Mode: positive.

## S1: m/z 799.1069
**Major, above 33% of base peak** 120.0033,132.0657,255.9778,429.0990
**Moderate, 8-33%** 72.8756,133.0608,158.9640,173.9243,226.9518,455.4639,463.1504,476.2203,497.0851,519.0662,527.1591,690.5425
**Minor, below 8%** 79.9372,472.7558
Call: Small ions: 132.0657 C5H10NO3+. Observed at 123 s.

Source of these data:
Species: Micromonospora chokoriensis
Mass spectrometer: Q Exactive
Medium: A1 agar
Method: Q Exactive
Extract: Bligh and Dyer extraction, lower layer, methanol reconstituted
Study: Micromonospora DesFerrioxamines
Repository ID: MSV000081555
